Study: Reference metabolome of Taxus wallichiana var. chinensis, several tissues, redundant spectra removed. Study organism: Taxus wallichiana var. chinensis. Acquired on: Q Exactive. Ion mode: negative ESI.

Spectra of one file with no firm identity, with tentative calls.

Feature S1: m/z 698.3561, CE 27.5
strong (>30%): 59.0139 [C2H3O2-]
Result: Best ion formula, uncertain: C39H48N5O7-. Estimated probability 0.51.

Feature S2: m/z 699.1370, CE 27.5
strong (>30%): 59.0139 [C2H3O2-] 375.0515 [C21H11O7-] 699.1373 [C36H27O15- (precursor)]
medium (5-30%): 71.0139 [C3H3O2-] 89.0245 [C3H5O3-] 117.0557 [C5H9O3-] 179.0562 [C6H11O6-] 331.0623 [C20H11O5-] 399.0513 417.0627 [C23H13O8-]
Result: Best ion formula, uncertain: C36H27O15-. Estimated probability 0.63.

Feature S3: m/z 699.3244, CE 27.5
strong (>30%): 59.0139 [C2H3O2-] 161.0455 [C6H9O5-]
medium (5-30%): 71.0138 [C3H3O2-] 73.0295 [C3H5O2-] 85.0294 [C4H5O2-] 101.0245 [C4H5O3-] 113.0244 [C5H5O3-] 181.0872 [C10H13O3-]
Result: Best ion formula, uncertain: C34H51O15-. Estimated probability 0.61.

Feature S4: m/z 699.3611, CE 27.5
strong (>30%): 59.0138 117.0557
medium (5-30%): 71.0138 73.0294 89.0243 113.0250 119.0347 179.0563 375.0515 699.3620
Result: Candidate ion formulas, none certain: C35H55O14- (score 0.51, explains 82%). Assuming C35H55O14-: peaks explained: 375.0515 C21H11O7-, 179.0563 C6H11O6-, 119.0347 C4H7O4-, 117.0557 C5H9O3-, 113.0250 C5H5O3-, 89.0243 C3H5O3-, 73.0294 C3H5O2-, 71.0138 C3H3O2-, 59.0138 C2H3O2-. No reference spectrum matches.

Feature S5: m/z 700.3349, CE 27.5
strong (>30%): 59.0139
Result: Small ions: 59.0139 C2H3O2-. Candidate ion formulas, none certain: C37H50NO12- (score 0.69, explains 73%). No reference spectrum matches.

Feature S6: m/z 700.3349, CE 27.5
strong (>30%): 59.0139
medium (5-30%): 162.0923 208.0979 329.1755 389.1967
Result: Candidate ion formulas, none certain: C37H50NO12- (score 0.59, explains 97%); C38H54NO7S2- (score 0.11, explains 97%). Assuming C37H50NO12-: assigned ions: 389.1967 C22H29O6-, 329.1755 C20H25O4-, 208.0979 C11H14NO3-, 162.0923 C10H12NO-, 59.0139 C2H3O2-. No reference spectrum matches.

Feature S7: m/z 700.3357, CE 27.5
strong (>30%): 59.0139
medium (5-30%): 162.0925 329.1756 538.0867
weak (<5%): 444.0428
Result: Small ions: 59.0139 C2H3O2-. Formula: undetermined. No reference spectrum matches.

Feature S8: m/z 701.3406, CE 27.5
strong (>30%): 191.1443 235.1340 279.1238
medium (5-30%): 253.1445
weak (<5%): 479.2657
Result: Candidate ion formulas, none certain: C35H49N4O11- (score 0.16, explains 100%); C34H53O15- (score 0.14, explains 97%). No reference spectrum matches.

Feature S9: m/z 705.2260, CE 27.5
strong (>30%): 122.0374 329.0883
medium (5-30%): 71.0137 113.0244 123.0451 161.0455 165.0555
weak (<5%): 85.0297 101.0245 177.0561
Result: Candidate ion formulas, none certain: C30H41O19- (score 0.74, explains 94%). Assuming C30H41O19-: main product ions: 329.0883 C14H17O9-, 177.0561 C10H9O3-, 165.0555 C9H9O3-, 161.0455 C6H9O5-, 123.0451 C7H7O2-, 113.0244 C5H5O3-, 101.0245 C4H5O3-, 85.0297 C4H5O2-, 71.0137 C3H3O2-. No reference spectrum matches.

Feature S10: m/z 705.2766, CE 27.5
strong (>30%): 75.0087 [C2H3O3-]
medium (5-30%): 121.0293 [C7H5O2-] 137.0238 [C7H5O3-]
Result: Best ion formula, uncertain: C35H45O15-. Estimated probability 0.51.

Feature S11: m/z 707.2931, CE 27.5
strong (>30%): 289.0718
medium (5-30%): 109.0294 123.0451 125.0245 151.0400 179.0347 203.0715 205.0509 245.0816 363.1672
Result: Candidate ion formulas, none certain: C35H47O15- (score 0.67, explains 96%). Assuming C35H47O15-: fragment formulas: 363.1672 C16H27O9-, 289.0718 C15H13O6-, 245.0816 C14H13O4-, 205.0509 C11H9O4-, 203.0715 C12H11O3-, 179.0347 C9H7O4-, 151.0400 C8H7O3-, 125.0245 C6H5O3-, 123.0451 C7H7O2-, 109.0294 C6H5O2-. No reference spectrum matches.

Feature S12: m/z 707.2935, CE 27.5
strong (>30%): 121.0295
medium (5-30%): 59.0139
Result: Small ions: 59.0139 C2H3O2-. Candidate ion formulas, none certain: C35H47O15- (score 0.30, explains 74%); C36H43N4O11- (score 0.12, explains 74%). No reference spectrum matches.

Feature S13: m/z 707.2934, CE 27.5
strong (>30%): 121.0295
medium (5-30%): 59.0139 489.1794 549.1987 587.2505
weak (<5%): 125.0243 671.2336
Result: Small ions: 59.0139 C2H3O2-. Candidate ion formulas, none certain: C36H43N4O11- (score 0.11, explains 83%). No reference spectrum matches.

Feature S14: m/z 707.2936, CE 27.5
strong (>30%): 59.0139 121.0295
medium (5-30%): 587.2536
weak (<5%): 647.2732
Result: Small ions: 59.0139 C2H3O2-. Candidate ion formulas, none certain: C36H43N4O11- (score 0.20, explains 95%). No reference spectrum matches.

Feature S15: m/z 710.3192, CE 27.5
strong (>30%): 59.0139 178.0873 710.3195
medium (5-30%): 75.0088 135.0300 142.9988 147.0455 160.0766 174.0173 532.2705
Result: Small ions: 160.0766 C10H10NO-, 142.9988 C5H3O5-, 75.0088 C2H3O3-, 59.0139 C2H3O2-. Candidate ion formulas, none certain: C38H48NO12- (score 0.38, explains 96%). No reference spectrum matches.

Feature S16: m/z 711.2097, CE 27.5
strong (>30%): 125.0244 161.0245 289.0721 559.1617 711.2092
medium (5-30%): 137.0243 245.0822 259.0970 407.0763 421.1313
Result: Small ions: 125.0244 C6H5O3-. Candidate ion formulas, none certain: C40H31N4O9- (score 0.14, explains 100%). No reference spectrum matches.

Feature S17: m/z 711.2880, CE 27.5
strong (>30%): 59.0138 [C2H3O2-]
Result: Best ion formula, uncertain: C34H47O16-. Estimated probability 0.52.

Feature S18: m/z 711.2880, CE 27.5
strong (>30%): 59.0139 [C2H3O2-]
weak (<5%): 567.2480
Result: Best ion formula, uncertain: C34H47O16-. Estimated probability 0.79.

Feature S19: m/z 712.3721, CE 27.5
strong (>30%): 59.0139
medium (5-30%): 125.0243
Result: Small ions: 125.0243 C6H5O3-, 59.0139 C2H3O2-. Formula: undetermined. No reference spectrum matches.

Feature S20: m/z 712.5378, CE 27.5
strong (>30%): 59.0139 [C2H3O2-] 89.0246 [C3H5O3-] 712.5366 [C40H74NO9- (precursor)]
medium (5-30%): 71.0137 [C3H3O2-] 101.0242 [C4H5O3-] 113.0244 [C5H5O3-] 119.0353 [C4H7O4-] 225.2219 [C15H29O-] 402.8903 532.4746 [C34H62NO3-]
Result: Probably HexCer 34:2;O3, C40H75NO9, as [M-H]-. Estimated probability 0.89.

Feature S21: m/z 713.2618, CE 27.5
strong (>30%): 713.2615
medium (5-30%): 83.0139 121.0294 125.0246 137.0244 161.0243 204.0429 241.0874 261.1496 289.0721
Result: Small ions: 125.0246 C6H5O3-, 83.0139 C4H3O2-. Candidate ion formulas, none certain: C40H41O12- (score 0.28, explains 96%); C41H45O7S2- (score 0.11, explains 100%). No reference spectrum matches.

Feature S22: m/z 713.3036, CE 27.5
strong (>30%): 59.0139 [C2H3O2-]
medium (5-30%): 611.2709 [C30H43O13-]
weak (<5%): 88.9881 [C2HO4-]
Result: Best ion formula, uncertain: C34H49O16-. Estimated probability 0.81.

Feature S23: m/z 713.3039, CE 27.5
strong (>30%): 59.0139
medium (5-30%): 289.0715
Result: Small ions: 59.0139 C2H3O2-. Candidate ion formulas, none certain: C35H45N4O12- (score 0.14, explains 75%). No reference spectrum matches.

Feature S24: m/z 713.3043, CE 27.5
strong (>30%): 59.0138 [C2H3O2-] 71.0139 [C3H3O2-] 89.0244 [C3H5O3-]
medium (5-30%): 101.0245 [C4H5O3-] 113.0243 [C5H5O3-] 116.9287 119.0351 [C4H7O4-] 179.0565 [C6H11O6-] 311.1654 [C20H23O3-] 371.1869 [C22H27O5-]
Result: Best ion formula, uncertain: C34H49O16-. Class: Prenol lipids. Estimated probability 0.58.

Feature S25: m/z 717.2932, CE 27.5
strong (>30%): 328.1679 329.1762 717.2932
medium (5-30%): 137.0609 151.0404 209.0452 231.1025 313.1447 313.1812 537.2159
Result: Small ions: 137.0609 C8H9O2-. Candidate ion formulas, none certain: C41H41N4O8- (score 0.13, explains 96%). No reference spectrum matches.

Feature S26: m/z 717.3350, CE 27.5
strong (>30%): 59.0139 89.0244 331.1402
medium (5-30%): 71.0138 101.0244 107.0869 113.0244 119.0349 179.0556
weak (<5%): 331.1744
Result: Candidate ion formulas, none certain: C34H53O16- (score 0.80, explains 87%); C35H49N4O12- (score 0.19, explains 91%). Assuming C34H53O16-: fragment formulas: 331.1402 C15H23O8-, 179.0556 C6H11O6-, 119.0349 C4H7O4-, 113.0244 C5H5O3-, 107.0869 C8H11-, 101.0244 C4H5O3-, 89.0244 C3H5O3-, 71.0138 C3H3O2-, 59.0139 C2H3O2-. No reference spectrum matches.

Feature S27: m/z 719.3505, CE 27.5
strong (>30%): 59.0139 [C2H3O2-] 71.0138 [C3H3O2-] 89.0244 [C3H5O3-] 101.0246 [C4H5O3-] 179.0562 [C6H11O6-]
medium (5-30%): 95.0141 [C5H3O2-] 113.0245 [C5H5O3-] 119.0349 [C4H7O4-] 161.0457 [C6H9O5-] 659.3267
Result: Best ion formula, uncertain: C34H55O16-. Estimated probability 0.83.

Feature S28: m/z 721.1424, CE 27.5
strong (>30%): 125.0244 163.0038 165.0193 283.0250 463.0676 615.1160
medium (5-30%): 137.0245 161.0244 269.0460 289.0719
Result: Small ions: 125.0244 C6H5O3-. Candidate ion formulas, none certain: C23H33N2O24- (score 0.38, explains 96%). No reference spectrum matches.

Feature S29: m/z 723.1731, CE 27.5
strong (>30%): 125.0244 [C6H5O3-] 161.0244 [C9H5O3-] 341.0663 [C18H13O7-] 553.1151 [C31H21O10-] 571.1236 [C31H23O11-] 723.1710 [C39H31O14- (precursor)]
medium (5-30%): 177.0194 [C9H5O4-] 217.0139 271.0613 [C15H11O5-] 459.0719 [C25H15O9-]
Result: Best ion formula, uncertain: C39H31O14-. Estimated probability 0.81.

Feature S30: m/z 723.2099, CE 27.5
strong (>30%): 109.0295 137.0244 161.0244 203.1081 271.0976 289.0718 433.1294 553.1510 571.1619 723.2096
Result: Small ions: 109.0295 C6H5O2-. Candidate ion formulas, none certain: C40H35O13- (score 0.33, explains 97%); C41H31N4O9- (score 0.14, explains 97%). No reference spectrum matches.

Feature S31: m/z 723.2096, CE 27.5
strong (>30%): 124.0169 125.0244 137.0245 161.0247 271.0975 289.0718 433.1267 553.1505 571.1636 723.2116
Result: Small ions: 125.0244 C6H5O3-. Candidate ion formulas, none certain: C41H31N4O9- (score 0.10, explains 96%). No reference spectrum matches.

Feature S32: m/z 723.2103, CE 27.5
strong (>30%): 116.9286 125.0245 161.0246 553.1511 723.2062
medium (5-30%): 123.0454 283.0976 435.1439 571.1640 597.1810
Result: Small ions: 125.0245 C6H5O3-, 123.0454 C7H7O2-. Formula: undetermined. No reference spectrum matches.

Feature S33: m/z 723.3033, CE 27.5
strong (>30%): 271.0249 300.0277 [C15H8O7-•] 723.3038 [C39H47O13- (precursor)]
medium (5-30%): 151.0040 178.9985 254.0220 255.0300 301.0357 [C15H9O7-]
weak (<5%): 243.0306 [C13H7O5-] 272.0325
Result: Likely CCC=CCC=CCC=CCCCCCCCC(=O)OCC1OC(Oc2c(-c3ccc(O)c(O)c3)oc3cc(O)cc(O)c3c2=O)C(O)C(O)C1O or a close isomer (C39H48O13, [M-H]-). Estimated probability 0.70.
Ranked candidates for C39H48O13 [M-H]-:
CCC=CCC=CCC=CCCCCCCCC(=O)OCC1OC(Oc2c(-c3ccc(O)c(O)c3)oc3cc(O)cc(O)c3c2=O)C(O)C(O)C1O 0.70
none of these 0.30

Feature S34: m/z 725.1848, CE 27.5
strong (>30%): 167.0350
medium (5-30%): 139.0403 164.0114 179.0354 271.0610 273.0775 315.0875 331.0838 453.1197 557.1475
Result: Small ions: 139.0403 C7H7O3-. Formula: undetermined. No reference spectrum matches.
